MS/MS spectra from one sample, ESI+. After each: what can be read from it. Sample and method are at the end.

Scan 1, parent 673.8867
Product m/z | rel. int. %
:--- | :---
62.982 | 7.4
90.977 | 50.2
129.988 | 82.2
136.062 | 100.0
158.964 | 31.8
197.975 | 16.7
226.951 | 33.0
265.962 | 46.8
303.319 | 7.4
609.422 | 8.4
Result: Reads as inorganic or metal-containing ion. This scan alone may not settle the call. Estimated probability 0.78. Retention 13.6 min.

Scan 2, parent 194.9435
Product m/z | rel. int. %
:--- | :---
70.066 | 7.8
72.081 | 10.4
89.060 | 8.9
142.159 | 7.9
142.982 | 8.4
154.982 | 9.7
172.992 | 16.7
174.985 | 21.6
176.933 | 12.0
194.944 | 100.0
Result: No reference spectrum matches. No confident formula. Neutral losses: H2O to 176.933. Retention 14.2 min.

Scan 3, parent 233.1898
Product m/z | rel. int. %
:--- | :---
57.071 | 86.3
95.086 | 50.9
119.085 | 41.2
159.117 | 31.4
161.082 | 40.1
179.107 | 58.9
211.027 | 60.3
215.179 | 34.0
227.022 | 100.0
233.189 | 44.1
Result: Composition C16H25O+; not identified further. Estimated probability 1.00. Retention 15.7 min.
Peaks:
- m/z 57.071 C4H9+
- m/z 95.086 C7H11+
- m/z 119.085 C9H11+
- m/z 159.117 C12H15+
- m/z 215.179 C16H23+
- m/z 233.189 precursor

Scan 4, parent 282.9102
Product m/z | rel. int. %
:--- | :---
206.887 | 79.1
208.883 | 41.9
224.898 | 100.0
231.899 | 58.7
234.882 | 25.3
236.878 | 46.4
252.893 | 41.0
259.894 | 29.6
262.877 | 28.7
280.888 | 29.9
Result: Reads as inorganic or metal-containing ion. Estimated probability 0.80. Retention 13.6 min.

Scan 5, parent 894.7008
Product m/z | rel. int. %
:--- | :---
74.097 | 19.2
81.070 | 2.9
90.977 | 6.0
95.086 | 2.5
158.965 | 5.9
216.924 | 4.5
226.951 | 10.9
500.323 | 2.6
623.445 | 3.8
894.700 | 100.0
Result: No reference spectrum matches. No confident formula. Small ions: 95.086 C7H11+, 81.070 C6H9+. Retention 13.5 min.

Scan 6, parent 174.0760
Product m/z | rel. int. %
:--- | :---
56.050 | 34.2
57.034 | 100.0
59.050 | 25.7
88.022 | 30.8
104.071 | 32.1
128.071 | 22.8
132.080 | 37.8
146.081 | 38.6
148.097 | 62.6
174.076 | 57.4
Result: Composition C7H12NO4+; not identified further. Retention 15.9 min.

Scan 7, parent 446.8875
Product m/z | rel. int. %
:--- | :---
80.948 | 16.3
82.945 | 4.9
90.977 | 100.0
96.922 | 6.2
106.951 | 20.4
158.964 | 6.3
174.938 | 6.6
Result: Reads as inorganic or metal-containing ion. Estimated probability 0.80. Retention 13.6 min.

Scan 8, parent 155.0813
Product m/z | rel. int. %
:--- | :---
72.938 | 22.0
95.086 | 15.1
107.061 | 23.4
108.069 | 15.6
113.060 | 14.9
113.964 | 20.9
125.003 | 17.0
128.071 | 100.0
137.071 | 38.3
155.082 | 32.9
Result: Ion C7H11N2O2+, likely [M+H]+ of C7H10N2O2; structure open. Estimated probability 0.78. Retention 14.4 min.
Peaks:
- m/z 107.061 C6H7N2+
- m/z 108.069 C6H8N2+•
- m/z 113.060 C6H9O2+
- m/z 128.071 C6H10NO2+
- m/z 137.071 C7H9N2O+
- m/z 155.082 precursor

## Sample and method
Source given for the study: environmental samples
Acquired on: Q Exactive HF
Preparation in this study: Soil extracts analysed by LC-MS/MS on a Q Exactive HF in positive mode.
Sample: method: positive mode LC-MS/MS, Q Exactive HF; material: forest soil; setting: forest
Project: Tuebingen Forest Soil Meta-Metabolome
